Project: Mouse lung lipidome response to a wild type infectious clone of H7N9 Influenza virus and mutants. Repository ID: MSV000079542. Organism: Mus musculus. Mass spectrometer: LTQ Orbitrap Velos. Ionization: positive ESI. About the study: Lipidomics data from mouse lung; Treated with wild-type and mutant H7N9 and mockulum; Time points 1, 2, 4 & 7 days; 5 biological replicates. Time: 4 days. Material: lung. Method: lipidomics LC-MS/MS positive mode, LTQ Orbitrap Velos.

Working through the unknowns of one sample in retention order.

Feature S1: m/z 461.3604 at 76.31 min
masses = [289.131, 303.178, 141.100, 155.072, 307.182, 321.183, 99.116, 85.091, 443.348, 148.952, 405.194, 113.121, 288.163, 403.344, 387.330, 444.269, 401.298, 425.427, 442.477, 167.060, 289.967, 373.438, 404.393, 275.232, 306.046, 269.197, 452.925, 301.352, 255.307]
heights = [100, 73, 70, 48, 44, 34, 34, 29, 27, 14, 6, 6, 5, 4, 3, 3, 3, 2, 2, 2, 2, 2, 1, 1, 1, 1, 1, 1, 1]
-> Composition C29H49O4+; not identified further. This scan alone may not settle the call. Some main peaks are unassigned, so the spectrum may be mixed.

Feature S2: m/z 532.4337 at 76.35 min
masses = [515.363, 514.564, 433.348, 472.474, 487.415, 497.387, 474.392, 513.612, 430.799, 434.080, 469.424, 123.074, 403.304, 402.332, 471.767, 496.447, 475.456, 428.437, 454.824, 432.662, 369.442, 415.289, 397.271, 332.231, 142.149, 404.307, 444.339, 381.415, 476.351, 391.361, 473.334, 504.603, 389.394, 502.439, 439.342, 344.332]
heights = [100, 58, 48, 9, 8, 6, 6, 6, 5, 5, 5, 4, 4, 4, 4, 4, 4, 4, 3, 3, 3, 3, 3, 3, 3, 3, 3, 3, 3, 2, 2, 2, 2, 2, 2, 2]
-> Best ion formula, uncertain: C33H58NO4+. Some main peaks are unassigned, so the spectrum may be mixed.

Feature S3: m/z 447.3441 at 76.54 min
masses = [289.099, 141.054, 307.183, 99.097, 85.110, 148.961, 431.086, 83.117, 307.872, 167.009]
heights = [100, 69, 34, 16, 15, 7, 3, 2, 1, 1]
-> Best ion formula, uncertain: C28H47O4+. This scan alone may not settle the call. Some main peaks are unassigned, so the spectrum may be mixed.

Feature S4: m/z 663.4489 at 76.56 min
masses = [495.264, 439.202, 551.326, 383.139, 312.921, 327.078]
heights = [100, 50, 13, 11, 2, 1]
assignment = ["C30H40O4P+", "C26H32O4P+", "C34H48O4P+", "C22H24O4P+", "", ""]
-> [M+H]+ of C42H63O4P; probably Tris(2,4-di-tert-butylphenyl)phosphate, CC(C)(C)c1ccc(OP(=O)(Oc2ccc(C(C)(C)C)cc2C(C)(C)C)Oc2ccc(C(C)(C)C)cc2C(C)(C)C)c(C(C)(C)C)c1 or a near isomer. Likely class: Organic phosphoric acids and derivatives.
Possible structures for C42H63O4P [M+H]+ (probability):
- Tris(2,4-di-tert-butylphenyl)phosphate, CC(C)(C)c1ccc(OP(=O)(Oc2ccc(C(C)(C)C)cc2C(C)(C)C)Oc2ccc(C(C)(C)C)cc2C(C)(C)C)c(C(C)(C)C)c1 (43%)
- tris(3,5-ditert-butylphenyl) phosphate, CC(C)(C)c1cc(OP(=O)(Oc2cc(C(C)(C)C)cc(C(C)(C)C)c2)Oc2cc(C(C)(C)C)cc(C(C)(C)C)c2)cc(C(C)(C)C)c1 (3%)
- not listed (54%)

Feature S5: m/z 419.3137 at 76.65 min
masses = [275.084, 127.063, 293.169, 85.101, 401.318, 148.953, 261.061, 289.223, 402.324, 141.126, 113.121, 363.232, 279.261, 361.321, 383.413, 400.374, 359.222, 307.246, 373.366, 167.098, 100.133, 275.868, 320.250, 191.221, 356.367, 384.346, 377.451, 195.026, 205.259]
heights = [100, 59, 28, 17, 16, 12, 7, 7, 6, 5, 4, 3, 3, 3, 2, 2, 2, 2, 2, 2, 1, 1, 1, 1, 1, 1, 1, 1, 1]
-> Composition C26H43O4+; not identified further. This scan alone may not settle the call. Some main peaks are unassigned, so the spectrum may be mixed.

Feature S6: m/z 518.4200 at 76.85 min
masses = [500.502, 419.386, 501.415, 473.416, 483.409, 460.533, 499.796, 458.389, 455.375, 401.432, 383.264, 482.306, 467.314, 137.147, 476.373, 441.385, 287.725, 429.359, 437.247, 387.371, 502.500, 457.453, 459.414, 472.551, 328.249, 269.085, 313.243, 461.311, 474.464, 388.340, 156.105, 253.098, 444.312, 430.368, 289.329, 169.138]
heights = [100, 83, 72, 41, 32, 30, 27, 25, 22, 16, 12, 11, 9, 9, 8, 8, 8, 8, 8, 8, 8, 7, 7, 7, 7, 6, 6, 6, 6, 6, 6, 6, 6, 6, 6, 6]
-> Best ion formula, uncertain: C32H56NO4+. This scan alone may not settle the call.

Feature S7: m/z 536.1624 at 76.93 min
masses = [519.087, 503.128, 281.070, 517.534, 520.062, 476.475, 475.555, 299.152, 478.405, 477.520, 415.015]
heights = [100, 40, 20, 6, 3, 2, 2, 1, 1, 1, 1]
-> Likely siloxane background ion. This scan alone may not settle the call.

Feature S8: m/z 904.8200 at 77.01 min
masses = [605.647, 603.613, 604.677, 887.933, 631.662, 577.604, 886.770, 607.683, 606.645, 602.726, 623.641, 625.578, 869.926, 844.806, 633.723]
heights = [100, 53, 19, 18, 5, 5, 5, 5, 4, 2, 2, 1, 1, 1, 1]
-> Best ion formula, uncertain: C57H108NO6+. What was isolated is the M+2 isotope of that ion.

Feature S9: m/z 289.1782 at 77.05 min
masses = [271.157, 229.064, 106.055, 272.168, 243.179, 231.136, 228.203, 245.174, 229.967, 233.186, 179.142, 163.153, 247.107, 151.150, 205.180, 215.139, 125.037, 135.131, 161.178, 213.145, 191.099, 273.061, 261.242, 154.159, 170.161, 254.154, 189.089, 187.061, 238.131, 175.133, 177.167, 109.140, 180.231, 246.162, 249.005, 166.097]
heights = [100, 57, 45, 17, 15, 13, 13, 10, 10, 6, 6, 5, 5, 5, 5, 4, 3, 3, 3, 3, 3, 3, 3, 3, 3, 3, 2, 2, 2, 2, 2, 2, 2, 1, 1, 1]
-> Best ion formula, uncertain: C18H25O3+. This scan alone may not settle the call. Some main peaks are unassigned, so the spectrum may be mixed.

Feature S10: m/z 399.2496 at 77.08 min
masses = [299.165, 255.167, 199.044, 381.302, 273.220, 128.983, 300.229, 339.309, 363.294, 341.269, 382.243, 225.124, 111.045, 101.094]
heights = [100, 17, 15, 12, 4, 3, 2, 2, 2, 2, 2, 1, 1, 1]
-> Best ion formula, uncertain: C18H40O7P+. This scan alone may not settle the call. Some main peaks are unassigned, so the spectrum may be mixed.

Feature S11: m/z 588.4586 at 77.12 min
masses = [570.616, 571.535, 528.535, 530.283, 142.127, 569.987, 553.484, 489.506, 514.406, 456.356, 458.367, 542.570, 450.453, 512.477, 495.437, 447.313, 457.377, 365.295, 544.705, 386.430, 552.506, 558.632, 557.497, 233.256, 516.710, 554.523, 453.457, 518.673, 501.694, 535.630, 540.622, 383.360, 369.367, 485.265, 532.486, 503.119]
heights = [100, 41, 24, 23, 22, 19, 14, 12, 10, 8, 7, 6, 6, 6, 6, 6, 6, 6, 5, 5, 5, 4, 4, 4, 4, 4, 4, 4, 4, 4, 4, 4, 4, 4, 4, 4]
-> Best ion formula, uncertain: C36H62NO5+. This scan alone may not settle the call. Some main peaks are unassigned, so the spectrum may be mixed.

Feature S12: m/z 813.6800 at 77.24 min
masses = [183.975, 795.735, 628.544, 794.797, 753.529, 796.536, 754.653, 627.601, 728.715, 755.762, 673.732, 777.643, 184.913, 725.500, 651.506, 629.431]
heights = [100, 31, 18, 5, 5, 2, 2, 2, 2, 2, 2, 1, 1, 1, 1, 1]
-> Best ion formula, uncertain: C47H94N2O6P+. This scan alone may not settle the call.

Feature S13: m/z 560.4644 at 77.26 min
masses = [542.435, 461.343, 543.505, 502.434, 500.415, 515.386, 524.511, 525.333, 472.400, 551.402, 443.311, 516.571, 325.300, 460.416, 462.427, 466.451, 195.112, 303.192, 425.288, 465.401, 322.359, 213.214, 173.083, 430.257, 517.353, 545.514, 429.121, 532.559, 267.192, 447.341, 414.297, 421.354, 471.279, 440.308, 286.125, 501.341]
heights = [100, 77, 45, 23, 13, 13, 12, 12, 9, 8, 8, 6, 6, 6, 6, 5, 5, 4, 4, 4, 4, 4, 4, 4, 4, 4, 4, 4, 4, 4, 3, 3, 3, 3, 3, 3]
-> Best ion formula, uncertain: C35H62NO4+. This scan alone may not settle the call.

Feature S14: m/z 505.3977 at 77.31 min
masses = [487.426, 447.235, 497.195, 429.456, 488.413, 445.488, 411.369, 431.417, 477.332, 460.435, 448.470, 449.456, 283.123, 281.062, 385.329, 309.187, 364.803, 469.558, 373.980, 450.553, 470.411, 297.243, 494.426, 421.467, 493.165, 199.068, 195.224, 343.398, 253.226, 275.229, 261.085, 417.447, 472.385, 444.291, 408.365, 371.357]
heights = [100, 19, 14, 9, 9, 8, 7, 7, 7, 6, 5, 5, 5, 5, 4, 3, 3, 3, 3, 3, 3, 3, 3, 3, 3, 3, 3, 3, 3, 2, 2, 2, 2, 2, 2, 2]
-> Best ion formula, uncertain: C30H53N2O4+. This scan alone may not settle the call. Some main peaks are unassigned, so the spectrum may be mixed.

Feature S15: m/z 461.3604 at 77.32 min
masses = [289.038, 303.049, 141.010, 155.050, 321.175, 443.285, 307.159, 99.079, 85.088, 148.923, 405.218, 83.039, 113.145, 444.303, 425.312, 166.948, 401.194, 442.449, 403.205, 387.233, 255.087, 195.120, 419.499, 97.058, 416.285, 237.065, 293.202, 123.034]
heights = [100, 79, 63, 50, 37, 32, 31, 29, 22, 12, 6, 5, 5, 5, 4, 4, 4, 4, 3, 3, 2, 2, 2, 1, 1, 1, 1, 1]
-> Composition C29H49O4+; not identified further. This scan alone may not settle the call. Some main peaks are unassigned, so the spectrum may be mixed.

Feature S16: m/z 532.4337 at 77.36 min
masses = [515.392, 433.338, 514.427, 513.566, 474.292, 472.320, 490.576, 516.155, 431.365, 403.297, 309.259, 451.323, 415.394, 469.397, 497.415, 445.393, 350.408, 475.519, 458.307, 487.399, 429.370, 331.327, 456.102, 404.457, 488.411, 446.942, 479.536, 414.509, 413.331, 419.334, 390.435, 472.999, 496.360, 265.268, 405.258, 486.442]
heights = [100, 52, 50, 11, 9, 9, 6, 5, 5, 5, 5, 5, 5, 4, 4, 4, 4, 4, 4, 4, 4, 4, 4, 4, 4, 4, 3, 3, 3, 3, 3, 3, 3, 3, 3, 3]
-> Best ion formula, uncertain: C33H58NO4+. This scan alone may not settle the call.
